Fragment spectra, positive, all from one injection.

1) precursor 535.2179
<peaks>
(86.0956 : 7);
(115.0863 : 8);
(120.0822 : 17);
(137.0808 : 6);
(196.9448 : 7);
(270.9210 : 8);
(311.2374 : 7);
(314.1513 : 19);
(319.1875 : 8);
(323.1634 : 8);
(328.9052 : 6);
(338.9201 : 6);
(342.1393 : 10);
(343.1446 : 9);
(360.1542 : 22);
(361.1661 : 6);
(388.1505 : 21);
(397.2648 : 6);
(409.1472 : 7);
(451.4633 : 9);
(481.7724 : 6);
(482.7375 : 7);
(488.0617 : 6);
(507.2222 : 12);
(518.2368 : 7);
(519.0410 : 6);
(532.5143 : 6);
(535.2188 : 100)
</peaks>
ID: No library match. No formula scored well. Neutral losses: CO to 507.2222. Fragments with one fitting formula: 115.0863 C5H11N2O+, 86.0956 C5H12N+. tR 3.2 min.

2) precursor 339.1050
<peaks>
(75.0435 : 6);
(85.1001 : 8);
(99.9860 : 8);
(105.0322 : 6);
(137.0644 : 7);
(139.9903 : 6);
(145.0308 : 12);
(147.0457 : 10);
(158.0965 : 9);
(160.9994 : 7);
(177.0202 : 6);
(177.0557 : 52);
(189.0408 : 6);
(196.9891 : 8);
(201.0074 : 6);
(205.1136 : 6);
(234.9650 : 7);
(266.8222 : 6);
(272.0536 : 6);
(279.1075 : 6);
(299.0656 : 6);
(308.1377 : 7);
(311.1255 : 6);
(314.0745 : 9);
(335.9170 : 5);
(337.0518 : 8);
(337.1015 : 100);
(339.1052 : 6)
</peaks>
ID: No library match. No formula scored well. Fragments with one fitting formula: 158.0965 C11H12N+, 85.1001 C6H13+, 75.0435 C3H7O2+. tR 2.8 min.

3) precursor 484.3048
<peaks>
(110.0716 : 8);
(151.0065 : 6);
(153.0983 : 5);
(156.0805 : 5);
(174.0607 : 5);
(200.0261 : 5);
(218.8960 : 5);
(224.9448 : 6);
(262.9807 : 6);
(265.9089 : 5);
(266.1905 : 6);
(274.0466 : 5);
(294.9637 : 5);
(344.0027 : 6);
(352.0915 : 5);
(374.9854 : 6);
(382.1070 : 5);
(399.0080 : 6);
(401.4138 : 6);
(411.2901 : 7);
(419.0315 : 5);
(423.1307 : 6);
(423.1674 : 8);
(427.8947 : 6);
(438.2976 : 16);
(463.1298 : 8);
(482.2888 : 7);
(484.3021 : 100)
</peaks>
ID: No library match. No formula scored well. Neutral losses: CH2O2 to 438.2976. Fragments with one fitting formula: 156.0805 C11H10N+. tR 3.1 min.

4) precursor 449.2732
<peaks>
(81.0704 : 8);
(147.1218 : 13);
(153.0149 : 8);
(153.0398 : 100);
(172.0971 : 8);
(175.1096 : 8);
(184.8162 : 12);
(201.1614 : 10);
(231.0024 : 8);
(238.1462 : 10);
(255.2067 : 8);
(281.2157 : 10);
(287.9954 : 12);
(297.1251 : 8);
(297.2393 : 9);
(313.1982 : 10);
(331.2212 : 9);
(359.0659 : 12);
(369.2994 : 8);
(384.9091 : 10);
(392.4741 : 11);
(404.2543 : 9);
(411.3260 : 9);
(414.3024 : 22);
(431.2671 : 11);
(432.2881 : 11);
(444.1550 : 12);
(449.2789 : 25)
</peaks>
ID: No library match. No formula scored well. Fragments with one fitting formula: 81.0704 C6H9+. tR 4.7 min.

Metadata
Organism: Homo sapiens
Acquired on: impact
Study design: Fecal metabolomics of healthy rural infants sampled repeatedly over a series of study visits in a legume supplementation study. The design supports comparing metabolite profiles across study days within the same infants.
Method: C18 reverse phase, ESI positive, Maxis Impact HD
Clinical group: healthy
Time: day 2
Material: feces
Extract: ethanol-water (9:1)
Title: Malawi Legume Study
